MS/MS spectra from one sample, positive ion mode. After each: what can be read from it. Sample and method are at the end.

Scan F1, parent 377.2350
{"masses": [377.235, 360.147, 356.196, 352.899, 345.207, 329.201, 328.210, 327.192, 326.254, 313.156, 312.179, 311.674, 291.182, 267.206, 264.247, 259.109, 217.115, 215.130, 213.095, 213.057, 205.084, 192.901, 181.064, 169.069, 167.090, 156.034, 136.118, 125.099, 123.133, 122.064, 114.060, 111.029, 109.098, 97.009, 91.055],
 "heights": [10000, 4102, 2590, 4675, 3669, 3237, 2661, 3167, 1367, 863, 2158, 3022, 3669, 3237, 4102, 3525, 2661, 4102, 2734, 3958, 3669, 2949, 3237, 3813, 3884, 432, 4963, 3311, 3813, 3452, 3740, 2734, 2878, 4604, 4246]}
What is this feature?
Precursor loses CH4O to 345.207. Low-mass fragments fit 91.055 C7H7+. No formula scored well. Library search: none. Eluted at 4.7 min.

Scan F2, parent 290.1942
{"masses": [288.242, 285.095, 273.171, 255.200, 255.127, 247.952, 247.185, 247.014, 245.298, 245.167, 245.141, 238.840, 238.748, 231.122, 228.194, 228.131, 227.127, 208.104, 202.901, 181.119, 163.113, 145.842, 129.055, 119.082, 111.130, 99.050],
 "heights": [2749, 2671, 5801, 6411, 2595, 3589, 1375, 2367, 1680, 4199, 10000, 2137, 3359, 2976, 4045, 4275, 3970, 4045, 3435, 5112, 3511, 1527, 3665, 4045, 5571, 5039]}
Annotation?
Tentative composition C14H28NO5+. This scan alone may not settle the call. Much of the strong signal is not assigned to this ion. Eluted at 4.5 min.

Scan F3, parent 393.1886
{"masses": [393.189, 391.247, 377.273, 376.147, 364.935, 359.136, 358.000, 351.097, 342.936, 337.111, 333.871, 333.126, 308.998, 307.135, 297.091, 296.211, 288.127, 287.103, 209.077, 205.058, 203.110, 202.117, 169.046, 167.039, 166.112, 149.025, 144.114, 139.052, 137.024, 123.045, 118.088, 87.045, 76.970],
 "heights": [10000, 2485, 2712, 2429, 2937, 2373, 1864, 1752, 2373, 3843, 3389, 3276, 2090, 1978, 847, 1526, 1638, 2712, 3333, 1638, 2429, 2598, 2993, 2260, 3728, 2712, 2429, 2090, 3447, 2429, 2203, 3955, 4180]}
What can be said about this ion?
Tentative composition C19H30NaO7+. This ion alone may not settle the call. Much of the strong signal is not assigned to this ion. Eluted at 3.1 min.

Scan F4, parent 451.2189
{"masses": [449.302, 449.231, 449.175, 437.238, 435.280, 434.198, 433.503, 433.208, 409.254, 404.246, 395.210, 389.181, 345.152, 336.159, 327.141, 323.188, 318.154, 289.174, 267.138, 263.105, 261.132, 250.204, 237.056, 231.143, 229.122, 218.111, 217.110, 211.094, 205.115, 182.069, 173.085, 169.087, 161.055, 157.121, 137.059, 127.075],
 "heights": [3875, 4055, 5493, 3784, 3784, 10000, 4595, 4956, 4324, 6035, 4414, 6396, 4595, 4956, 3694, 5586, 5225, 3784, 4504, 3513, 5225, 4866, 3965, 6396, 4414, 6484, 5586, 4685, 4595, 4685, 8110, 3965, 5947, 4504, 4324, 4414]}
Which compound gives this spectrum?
Ion formula C20H35O11+; adduct and structure open. This scan alone may not settle the call. Much of the strong signal is not assigned to this ion. Eluted at 3.6 min.

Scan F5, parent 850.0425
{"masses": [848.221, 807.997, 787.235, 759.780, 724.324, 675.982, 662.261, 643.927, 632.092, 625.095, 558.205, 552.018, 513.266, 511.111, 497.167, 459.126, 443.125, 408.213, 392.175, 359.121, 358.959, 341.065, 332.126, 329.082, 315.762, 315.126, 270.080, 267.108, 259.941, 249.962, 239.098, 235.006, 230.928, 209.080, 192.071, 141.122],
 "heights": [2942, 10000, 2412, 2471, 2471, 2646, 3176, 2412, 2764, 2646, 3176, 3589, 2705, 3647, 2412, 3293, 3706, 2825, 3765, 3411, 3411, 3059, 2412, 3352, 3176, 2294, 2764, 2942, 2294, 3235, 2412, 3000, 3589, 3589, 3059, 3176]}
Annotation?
Precursor loses C3H6 to 807.997. No formula scored well. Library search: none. Eluted at 3.3 min.

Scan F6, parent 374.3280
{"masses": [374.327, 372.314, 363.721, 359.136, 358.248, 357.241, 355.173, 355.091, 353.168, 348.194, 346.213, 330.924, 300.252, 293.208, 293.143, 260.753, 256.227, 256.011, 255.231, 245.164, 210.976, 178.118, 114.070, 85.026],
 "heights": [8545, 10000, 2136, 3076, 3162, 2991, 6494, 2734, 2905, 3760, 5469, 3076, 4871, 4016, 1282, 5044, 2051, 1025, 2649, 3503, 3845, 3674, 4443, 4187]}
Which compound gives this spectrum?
Tentative composition C21H44NO4+. This scan alone may not settle the call. Much of the strong signal is not assigned to this ion. Eluted at 5.7 min.

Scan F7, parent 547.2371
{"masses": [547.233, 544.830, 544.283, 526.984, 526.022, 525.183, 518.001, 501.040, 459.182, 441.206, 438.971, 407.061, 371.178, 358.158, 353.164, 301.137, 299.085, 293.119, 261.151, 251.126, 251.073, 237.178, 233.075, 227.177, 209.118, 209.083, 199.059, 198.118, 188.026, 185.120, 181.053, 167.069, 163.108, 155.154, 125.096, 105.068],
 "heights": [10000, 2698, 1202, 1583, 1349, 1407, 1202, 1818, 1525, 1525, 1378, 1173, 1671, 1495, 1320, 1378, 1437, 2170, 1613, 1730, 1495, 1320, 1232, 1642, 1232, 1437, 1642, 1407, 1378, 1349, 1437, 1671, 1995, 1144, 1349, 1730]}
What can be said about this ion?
Tentative composition C23H40NaO13+. This ion alone may not settle the call. Eluted at 3.5 min.

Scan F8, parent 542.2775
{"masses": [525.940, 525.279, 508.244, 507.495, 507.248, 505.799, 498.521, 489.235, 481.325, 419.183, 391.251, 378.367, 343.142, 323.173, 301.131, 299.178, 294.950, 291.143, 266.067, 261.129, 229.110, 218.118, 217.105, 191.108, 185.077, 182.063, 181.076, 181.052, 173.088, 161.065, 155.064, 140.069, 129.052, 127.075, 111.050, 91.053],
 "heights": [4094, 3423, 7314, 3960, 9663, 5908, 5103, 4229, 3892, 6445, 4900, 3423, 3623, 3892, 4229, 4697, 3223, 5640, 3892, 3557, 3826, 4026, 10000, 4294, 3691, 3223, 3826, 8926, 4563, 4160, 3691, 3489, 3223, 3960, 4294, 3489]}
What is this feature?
Ion formula C23H44NO13+; adduct and structure open. This scan alone may not settle the call. Eluted at 3.5 min.

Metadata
Sample origin: Homo sapiens
Mass spectrometer: maXis
Sample: time: week 9; clinical group: healthy; treatment: personal products resumed; material: skin swab, Face; method: C18 positive ESI, maXis Q-TOF
Data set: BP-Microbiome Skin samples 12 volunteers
